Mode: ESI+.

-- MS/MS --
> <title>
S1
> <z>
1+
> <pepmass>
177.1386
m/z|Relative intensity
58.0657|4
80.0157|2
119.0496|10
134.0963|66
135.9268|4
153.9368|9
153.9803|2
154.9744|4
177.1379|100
Assigned ions: 134.0963 C9H12N+, 58.0657 C3H8N+. Likely formula C11H16N2 ([M+H]+, ion C11H17N2+). Retention 8.4 min.
Chance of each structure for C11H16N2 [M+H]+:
  1-(3-Methylphenyl)piperazine, Cc1cccc(N2CCNCC2)c1: 20%
  1-(4-methylphenyl)piperazine, Cc1ccc(N2CCNCC2)cc1: 5%
  Ortho-Methylphenylpiperazine, Cc1ccccc1N1CCNCC1: 3%
  1-methyl-3-phenylpiperazine, CN1CCNC(c2ccccc2)C1: 3%
  other: 69%

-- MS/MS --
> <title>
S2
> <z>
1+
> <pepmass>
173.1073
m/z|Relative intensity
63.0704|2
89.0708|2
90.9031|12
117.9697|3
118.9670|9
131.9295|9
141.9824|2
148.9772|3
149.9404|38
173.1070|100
Reads as inorganic or metal-containing ion. Retention 8.2 min.

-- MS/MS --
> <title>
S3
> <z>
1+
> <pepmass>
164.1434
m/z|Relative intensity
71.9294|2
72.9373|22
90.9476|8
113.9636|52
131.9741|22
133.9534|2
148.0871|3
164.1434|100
Reads as inorganic or metal-containing ion. Retention 8.0 min.

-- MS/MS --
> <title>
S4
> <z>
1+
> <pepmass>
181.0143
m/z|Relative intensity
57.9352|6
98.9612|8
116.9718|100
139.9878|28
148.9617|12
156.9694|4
Reads as inorganic or metal-containing ion. Retention 8.5 min.

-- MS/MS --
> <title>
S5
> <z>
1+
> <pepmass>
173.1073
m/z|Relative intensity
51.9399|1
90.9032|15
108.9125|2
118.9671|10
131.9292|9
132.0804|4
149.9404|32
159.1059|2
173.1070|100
Reads as inorganic or metal-containing ion. Retention 8.4 min.

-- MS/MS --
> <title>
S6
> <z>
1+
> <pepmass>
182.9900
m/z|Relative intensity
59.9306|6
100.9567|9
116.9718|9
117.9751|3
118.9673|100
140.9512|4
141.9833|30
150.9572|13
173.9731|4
Reads as inorganic or metal-containing ion. Retention 7.9 min.

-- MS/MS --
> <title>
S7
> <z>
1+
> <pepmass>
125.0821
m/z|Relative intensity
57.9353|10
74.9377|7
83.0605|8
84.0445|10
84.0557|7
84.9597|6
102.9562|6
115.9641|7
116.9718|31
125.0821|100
By mass alone: 84.0557 C3H6N3+, 84.0445 C4H6NO+, 83.0605 C4H7N2+. Formula: undetermined. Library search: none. Retention 8.5 min.

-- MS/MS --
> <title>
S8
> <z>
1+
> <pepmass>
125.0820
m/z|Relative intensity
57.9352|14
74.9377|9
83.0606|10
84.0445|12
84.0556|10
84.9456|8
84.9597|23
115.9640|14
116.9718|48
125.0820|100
By mass alone: 84.0556 C3H6N3+, 84.0445 C4H6NO+, 83.0606 C4H7N2+. Formula: undetermined. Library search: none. Retention 8.2 min.

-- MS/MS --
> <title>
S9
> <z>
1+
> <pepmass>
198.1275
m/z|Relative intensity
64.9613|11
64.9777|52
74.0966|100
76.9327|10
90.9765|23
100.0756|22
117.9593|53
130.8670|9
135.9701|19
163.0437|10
The ion is C14H16N+. A better scan would help confirm this. Some main peaks are unassigned, so the spectrum may be mixed. Retention 8.6 min.

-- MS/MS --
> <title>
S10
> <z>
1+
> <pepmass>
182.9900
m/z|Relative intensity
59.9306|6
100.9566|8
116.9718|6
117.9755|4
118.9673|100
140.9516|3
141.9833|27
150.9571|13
Reads as inorganic or metal-containing ion. Retention 8.2 min.

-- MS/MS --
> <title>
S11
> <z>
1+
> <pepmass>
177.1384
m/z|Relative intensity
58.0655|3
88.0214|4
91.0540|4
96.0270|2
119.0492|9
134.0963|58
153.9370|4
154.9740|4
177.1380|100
Main product ions: 134.0963 C9H12N+, 91.0540 C7H7+, 58.0655 C3H8N+. Likely formula C11H16N2 ([M+H]+, ion C11H17N2+). Retention 8.2 min.
Chance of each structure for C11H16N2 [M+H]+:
  1-methyl-3-phenylpiperazine, CN1CCNC(c2ccccc2)C1: 15%
  1-(3-Methylphenyl)piperazine, Cc1cccc(N2CCNCC2)c1: 10%
  1-(4-methylphenyl)piperazine, Cc1ccc(N2CCNCC2)cc1: 3%
  other: 72%

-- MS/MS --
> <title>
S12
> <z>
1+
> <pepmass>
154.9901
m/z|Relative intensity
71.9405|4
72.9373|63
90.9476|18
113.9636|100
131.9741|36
Reads as inorganic or metal-containing ion. Retention 8.0 min.

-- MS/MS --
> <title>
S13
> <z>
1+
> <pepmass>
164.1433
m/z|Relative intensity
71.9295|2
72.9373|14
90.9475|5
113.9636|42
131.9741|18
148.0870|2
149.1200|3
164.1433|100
Reads as inorganic or metal-containing ion. Retention 8.1 min.

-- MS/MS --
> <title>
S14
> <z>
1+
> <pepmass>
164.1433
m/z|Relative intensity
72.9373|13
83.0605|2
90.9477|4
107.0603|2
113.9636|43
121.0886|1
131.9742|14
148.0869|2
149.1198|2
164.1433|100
Reads as inorganic or metal-containing ion. Retention 8.3 min.

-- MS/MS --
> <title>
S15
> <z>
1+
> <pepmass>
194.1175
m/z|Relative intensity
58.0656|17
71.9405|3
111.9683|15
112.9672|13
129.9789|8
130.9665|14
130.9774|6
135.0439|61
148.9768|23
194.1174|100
Losses from the precursor: C3H9N to 135.0439. Peaks explained: 135.0439 C8H7O2+, 58.0656 C3H8N+. Likely formula C11H16NO2 ([M]+, ion C11H16NO2+). Retention 8.4 min.
Chance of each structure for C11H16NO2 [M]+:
  (4-carboxyphenyl)methyl-trimethylazanium, C[N+](C)(C)Cc1ccc(C(=O)O)cc1: 53%
  other: 47%

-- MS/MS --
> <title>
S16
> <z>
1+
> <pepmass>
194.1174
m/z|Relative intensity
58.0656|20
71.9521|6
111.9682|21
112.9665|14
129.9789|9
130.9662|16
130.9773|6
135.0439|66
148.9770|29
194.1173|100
Losses from the precursor: C3H9N to 135.0439. Peaks explained: 135.0439 C8H7O2+, 58.0656 C3H8N+. Likely formula C11H16NO2 ([M]+, ion C11H16NO2+). Retention 8.1 min.

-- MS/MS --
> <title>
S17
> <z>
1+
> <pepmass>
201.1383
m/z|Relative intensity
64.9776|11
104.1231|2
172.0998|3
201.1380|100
Tentative composition C13H17N2+. A better scan would help confirm this. Retention 8.6 min.

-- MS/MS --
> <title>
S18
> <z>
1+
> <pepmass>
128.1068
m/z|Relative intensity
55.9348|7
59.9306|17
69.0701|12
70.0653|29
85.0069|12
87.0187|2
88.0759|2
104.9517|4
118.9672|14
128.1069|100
Fragments: 88.0759 C4H10NO+, 70.0653 C4H8N+, 69.0701 C5H9+. The ion is C7H14NO+. Retention 8.2 min.

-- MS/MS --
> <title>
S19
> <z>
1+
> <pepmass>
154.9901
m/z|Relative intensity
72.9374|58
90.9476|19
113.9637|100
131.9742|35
Reads as inorganic or metal-containing ion. Retention 8.5 min.

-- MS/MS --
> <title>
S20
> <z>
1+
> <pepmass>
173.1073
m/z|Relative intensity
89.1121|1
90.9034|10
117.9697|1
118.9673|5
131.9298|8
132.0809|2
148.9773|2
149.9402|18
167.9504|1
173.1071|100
Reads as inorganic or metal-containing ion. Retention 8.6 min.

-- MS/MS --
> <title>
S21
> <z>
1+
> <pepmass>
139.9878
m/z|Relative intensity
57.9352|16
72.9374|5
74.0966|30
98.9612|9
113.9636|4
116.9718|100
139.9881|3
Reads as inorganic or metal-containing ion. Retention 8.4 min.

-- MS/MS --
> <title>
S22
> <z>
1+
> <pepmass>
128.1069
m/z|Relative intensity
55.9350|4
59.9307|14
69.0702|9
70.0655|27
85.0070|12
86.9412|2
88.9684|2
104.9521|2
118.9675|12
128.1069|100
Peaks explained: 70.0655 C4H8N+, 69.0702 C5H9+. The ion is C7H14NO+. Retention 8.3 min.

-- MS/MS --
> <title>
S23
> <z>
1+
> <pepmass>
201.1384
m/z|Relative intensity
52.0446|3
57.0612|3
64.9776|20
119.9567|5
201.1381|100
The ion is C13H17N2+. A better scan would help confirm this. Retention 8.2 min.

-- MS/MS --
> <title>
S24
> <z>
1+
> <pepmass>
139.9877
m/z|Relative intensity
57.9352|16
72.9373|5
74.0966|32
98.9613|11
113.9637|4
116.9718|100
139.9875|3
Reads as inorganic or metal-containing ion. Retention 8.2 min.

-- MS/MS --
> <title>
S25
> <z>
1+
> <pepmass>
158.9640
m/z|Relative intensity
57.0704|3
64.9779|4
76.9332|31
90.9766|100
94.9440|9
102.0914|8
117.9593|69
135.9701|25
Reads as inorganic or metal-containing ion. Retention 8.3 min.

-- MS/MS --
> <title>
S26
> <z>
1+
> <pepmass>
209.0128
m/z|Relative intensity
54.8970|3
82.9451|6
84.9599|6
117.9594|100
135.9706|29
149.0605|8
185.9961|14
Reads as inorganic or metal-containing ion. Retention 8.3 min.

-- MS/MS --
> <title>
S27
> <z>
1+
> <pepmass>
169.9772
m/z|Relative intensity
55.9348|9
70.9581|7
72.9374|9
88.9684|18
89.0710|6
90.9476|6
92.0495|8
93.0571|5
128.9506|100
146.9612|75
Reads as inorganic or metal-containing ion. Retention 8.1 min.

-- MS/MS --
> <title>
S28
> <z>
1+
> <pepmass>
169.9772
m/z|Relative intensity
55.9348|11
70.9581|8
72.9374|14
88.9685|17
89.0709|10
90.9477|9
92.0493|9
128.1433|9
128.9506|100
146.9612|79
Reads as inorganic or metal-containing ion. Retention 8.4 min.

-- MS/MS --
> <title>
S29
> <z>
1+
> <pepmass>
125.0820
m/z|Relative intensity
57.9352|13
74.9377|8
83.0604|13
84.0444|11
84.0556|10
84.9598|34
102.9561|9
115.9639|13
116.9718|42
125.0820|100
By mass alone: 84.0556 C3H6N3+, 84.0444 C4H6NO+, 83.0604 C4H7N2+. Formula: undetermined. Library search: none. Retention 8.0 min.

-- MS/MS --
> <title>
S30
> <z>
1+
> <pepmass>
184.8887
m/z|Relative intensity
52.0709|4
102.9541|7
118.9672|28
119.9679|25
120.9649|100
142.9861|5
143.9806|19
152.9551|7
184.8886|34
Reads as inorganic or metal-containing ion. Retention 8.5 min.

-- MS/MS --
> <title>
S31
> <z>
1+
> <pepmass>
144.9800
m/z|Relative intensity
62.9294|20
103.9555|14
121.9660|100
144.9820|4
Reads as inorganic or metal-containing ion. A better scan would help confirm this. Retention 8.1 min.

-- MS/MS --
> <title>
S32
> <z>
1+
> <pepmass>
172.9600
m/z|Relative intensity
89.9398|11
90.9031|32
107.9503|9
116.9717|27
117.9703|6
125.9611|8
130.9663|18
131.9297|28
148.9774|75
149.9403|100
Reads as inorganic or metal-containing ion. Retention 8.1 min.

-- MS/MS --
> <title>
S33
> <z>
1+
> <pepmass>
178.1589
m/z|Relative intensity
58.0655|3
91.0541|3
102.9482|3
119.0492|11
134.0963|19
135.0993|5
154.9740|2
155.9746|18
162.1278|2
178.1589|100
Fragments: 134.0963 C9H12N+, 91.0541 C7H7+, 58.0655 C3H8N+. Tentative composition C12H20N+. Retention 8.5 min.

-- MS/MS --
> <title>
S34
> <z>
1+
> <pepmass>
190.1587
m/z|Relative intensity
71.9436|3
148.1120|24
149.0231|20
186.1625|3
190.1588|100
Losses from the precursor: C3H6 to 148.1120. Likely formula C13H19N ([M+H]+, ion C13H20N+). Retention 8.2 min.

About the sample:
Sample origin: Rattus
Acquired on: Q Exactive
Preparation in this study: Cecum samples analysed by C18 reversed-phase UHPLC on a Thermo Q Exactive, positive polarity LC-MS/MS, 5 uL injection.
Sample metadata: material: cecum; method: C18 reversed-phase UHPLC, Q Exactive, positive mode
Study: SEED - Rat Cecum
Accession: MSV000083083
